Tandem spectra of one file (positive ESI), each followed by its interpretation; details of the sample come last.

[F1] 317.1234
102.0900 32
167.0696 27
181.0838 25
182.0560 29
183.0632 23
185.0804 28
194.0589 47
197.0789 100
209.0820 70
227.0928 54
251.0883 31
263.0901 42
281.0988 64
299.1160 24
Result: Ion formula probably C14H21O8+. A better scan would help confirm this. It comes off at 1.8 min.

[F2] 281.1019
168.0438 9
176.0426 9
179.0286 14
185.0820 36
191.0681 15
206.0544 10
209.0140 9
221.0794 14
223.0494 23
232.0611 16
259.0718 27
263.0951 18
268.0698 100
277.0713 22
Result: Composition C14H17O6+; not identified further. A better scan would help confirm this. Much of the strong signal is not assigned to this ion. It comes off at 1.9 min.

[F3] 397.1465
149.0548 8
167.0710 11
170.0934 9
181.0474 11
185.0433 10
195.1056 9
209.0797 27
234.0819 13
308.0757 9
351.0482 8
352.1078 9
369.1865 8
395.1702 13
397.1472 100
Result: Ion formula probably C17H26NaO9+. A better scan would help confirm this. It comes off at 1.9 min.

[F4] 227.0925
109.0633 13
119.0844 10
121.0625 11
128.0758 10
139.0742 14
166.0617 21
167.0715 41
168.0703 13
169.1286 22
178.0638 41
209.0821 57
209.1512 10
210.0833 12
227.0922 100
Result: Ion formula probably C11H15O5+. A better scan would help confirm this. It comes off at 2.0 min.

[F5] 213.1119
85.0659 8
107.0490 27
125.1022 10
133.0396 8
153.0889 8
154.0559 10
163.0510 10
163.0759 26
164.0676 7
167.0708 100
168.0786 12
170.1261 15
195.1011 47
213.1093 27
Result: Likely formula C11H16O4 ([M+H]+, ion C11H17O4+). It comes off at 2.0 min.
Structure candidates for C11H16O4 [M+H]+, most likely first: 0.12 4-(3-hydroxypropyl)-2,6-dimethoxyphenol, COc1cc(CCCO)cc(OC)c1O; 0.05 5-(3-Hydroxypropyl)-2,3-dimethoxyphenol, COc1cc(CCCO)cc(O)c1OC; 0.03 COc1cc(=O)oc(C)c1CCCCO (in silico); 0.80 none of these
Peak assignments: 213.1093 C11H17O4+ (precursor); 195.1011 C11H15O3+ (H2O lost); 168.0786 C9H12O3+•; 167.0708 C9H11O3+ (C2H6O lost); 163.0759 C10H11O2+ (CH6O2 lost); 107.0490 C7H7O+ (C4H10O3 lost)

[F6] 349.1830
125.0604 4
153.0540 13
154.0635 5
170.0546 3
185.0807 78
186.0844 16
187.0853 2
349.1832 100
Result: Tentatively heptaethylene glycol, OCCOCCOCCOCCOCCOCCOCCO (C14H30O8, [M+Na]+). Another ion of the same compound would help confirm this. It comes off at 2.0 min.
Peak assignments: 349.1832 C14H30NaO8+ (precursor); 185.0807 C9H13O4+ (C5H17NaO4 lost); 153.0540 C8H9O3+ (C6H21NaO5 lost); 125.0604 C7H9O2+

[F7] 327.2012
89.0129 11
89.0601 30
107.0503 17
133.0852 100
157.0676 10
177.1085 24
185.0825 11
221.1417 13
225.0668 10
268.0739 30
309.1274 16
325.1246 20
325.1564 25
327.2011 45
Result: Tentatively heptaethylene glycol, OCCOCCOCCOCCOCCOCCOCCO (C14H30O8, [M+H]+). It comes off at 2.0 min.

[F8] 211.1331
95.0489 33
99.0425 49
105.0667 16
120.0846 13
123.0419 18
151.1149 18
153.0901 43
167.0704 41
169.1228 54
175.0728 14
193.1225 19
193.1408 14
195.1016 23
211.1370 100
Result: Losses from the precursor: H2O to 193.1225, C2H2O to 169.1228. Fragments with one fitting formula: 167.0704 C9H11O3+, 95.0489 C6H7O+. It comes off at 2.0 min.

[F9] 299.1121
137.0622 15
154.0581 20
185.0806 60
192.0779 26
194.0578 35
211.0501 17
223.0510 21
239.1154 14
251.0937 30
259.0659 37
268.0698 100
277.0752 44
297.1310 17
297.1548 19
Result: Ion formula probably C14H19O7+. Another ion of the same compound would help confirm this. Much of the strong signal is not assigned to this ion. It comes off at 2.0 min.

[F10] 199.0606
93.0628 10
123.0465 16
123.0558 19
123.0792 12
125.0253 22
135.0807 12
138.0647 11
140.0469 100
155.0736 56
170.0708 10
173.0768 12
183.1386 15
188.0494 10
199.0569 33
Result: Tentatively Syringic acid, COc1cc(C(=O)O)cc(OC)c1O (C9H10O5, [M+H]+). It comes off at 2.0 min.

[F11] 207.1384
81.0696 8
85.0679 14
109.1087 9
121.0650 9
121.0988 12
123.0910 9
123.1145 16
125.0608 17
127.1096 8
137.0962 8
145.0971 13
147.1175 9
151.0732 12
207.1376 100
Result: Composition C13H19O2+; not identified further. A better scan would help confirm this. It comes off at 2.1 min.

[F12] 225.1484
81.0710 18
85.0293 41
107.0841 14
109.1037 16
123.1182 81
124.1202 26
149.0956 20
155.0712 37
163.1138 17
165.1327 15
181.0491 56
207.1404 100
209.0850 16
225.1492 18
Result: Composition C13H21O3+; not identified further. A better scan would help confirm this. It comes off at 2.1 min.

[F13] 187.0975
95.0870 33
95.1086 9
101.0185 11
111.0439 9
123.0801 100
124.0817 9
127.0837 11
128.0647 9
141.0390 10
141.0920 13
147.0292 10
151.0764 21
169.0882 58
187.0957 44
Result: Composition C9H15O4+; not identified further. A better scan would help confirm this. It comes off at 2.1 min.

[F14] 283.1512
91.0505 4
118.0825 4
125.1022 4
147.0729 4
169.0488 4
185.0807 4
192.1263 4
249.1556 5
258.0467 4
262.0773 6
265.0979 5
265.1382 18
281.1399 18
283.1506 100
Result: Ion formula probably C13H24NaO5+. A better scan would help confirm this. It comes off at 2.1 min.

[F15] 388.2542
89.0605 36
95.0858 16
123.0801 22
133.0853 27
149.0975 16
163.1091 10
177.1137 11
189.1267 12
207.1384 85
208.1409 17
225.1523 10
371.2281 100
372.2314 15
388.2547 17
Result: Likely Octaethylene glycol, OCCOCCOCCOCCOCCOCCOCCOCCO (C16H34O9, [M+NH4]+). Class: Organooxygen compounds. It comes off at 2.2 min.
Structure candidates for C16H34O9 [M+NH4]+, most likely first: 0.82 Octaethylene glycol, OCCOCCOCCOCCOCCOCCOCCOCCO; 0.18 none of these
Peak assignments: 388.2547 C16H38NO9+ (precursor); 371.2281 C16H35O9+ (NH3 lost); 207.1384 C13H19O2+ (C3H19NO7 lost); 189.1267 C13H17O+ (C3H21NO8 lost); 177.1137 C11H15NO+•; 133.0853 C6H13O3+; 123.0801 C8H11O+; 95.0858 C7H11+; 89.0605 C4H9O2+

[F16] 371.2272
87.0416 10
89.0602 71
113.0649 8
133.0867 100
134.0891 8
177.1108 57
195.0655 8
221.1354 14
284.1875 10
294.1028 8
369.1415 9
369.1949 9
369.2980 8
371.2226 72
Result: Fragments with one fitting formula: 89.0602 C4H9O2+. It comes off at 2.2 min.

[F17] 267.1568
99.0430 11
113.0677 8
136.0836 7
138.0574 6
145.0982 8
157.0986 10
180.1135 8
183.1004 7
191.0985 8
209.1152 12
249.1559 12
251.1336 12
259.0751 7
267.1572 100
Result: Ion formula probably C13H24NaO4+. A better scan would help confirm this. It comes off at 2.2 min.

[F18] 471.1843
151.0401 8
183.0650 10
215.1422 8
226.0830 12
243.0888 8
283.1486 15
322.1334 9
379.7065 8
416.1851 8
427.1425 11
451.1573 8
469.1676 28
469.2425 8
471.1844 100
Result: Ion formula probably C20H32NaO11+. Another ion of the same compound would help confirm this. It comes off at 2.3 min.

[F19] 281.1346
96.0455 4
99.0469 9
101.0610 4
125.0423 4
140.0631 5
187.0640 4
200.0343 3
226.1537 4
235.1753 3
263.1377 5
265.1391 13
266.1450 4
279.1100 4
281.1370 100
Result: Ion formula probably C13H22NaO5+. Another ion of the same compound would help confirm this. It comes off at 2.3 min.

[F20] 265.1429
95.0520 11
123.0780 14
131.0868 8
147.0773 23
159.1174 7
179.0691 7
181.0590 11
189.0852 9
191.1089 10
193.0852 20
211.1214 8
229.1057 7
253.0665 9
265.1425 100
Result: Composition C15H21O4+; not identified further. It comes off at 2.3 min.

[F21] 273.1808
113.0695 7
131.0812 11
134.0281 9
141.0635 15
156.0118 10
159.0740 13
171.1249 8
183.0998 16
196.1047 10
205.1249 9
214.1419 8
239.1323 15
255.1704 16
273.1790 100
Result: Ion formula probably C13H25N2O4+. It comes off at 2.3 min.

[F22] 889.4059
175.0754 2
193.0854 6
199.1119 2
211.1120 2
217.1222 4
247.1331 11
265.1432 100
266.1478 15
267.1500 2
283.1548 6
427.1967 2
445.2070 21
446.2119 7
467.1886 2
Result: Ion formula probably C42H65O20+. It comes off at 2.3 min.
Peak assignments: 445.2070 C21H33O10+; 283.1548 C15H23O5+; 265.1432 C15H21O4+; 247.1331 C15H19O3+; 193.0854 C11H13O3+

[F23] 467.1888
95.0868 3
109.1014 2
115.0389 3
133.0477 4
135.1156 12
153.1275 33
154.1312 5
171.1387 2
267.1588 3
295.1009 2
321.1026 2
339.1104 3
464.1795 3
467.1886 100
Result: Ion formula probably C21H32NaO10+. A better scan would help confirm this. It comes off at 2.3 min.
Peak assignments: 467.1886 C21H32NaO10+ (precursor); 295.1009 C11H19O9+ (C10H13NaO lost); 267.1588 C15H23O4+; 153.1275 C10H17O+; 115.0389 C5H7O3+; 109.1014 C8H13+

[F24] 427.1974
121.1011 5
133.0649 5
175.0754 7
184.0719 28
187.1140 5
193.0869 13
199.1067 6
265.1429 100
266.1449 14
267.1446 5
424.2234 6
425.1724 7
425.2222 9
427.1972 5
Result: Likely formula C21H30O9 ([M+H]+, ion C21H31O9+). A better scan would help confirm this. It comes off at 2.4 min.
Peak assignments: 427.1972 C21H31O9+ (precursor); 265.1429 C15H21O4+ (C6H10O5 lost); 184.0719 C9H12O4+•; 175.0754 C11H11O2+; 133.0649 C9H9O+; 121.1011 C9H13+

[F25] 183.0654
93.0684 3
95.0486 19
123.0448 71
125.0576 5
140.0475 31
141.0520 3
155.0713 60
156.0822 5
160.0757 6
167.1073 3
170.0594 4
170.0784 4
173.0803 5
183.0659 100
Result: Composition C9H11O4+; not identified further. A better scan would help confirm this. It comes off at 2.4 min.

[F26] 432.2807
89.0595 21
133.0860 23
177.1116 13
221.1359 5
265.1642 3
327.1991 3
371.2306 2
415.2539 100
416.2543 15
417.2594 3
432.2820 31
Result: Likely Nonaethylene glycol, OCCOCCOCCOCCOCCOCCOCCOCCOCCO (C18H38O10, [M+NH4]+). Class: Organooxygen compounds. It comes off at 2.4 min.
Structure candidates for C18H38O10 [M+NH4]+, most likely first: 0.87 Nonaethylene glycol, OCCOCCOCCOCCOCCOCCOCCOCCOCCO; 0.13 none of these
Peak assignments: 432.2820 C18H42NO10+ (precursor); 415.2539 C18H39O10+ (NH3 lost); 177.1116 C8H17O4+; 133.0860 C6H13O3+; 89.0595 C4H9O2+

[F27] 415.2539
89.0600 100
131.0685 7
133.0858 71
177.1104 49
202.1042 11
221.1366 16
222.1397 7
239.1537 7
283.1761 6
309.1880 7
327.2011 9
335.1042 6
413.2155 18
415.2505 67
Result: Fragments with one fitting formula: 133.0858 C6H13O3+, 89.0600 C4H9O2+. It comes off at 2.4 min.

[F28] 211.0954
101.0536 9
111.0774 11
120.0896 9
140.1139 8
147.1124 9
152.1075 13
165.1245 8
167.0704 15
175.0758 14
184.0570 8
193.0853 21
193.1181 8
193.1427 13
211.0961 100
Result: Composition C11H15O4+; not identified further. A better scan would help confirm this. It comes off at 2.4 min.

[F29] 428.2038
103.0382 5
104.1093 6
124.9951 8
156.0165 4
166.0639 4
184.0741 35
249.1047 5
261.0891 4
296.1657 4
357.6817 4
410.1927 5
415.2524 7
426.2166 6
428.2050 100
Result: Ion formula probably C17H35NO9P+. It comes off at 2.5 min.
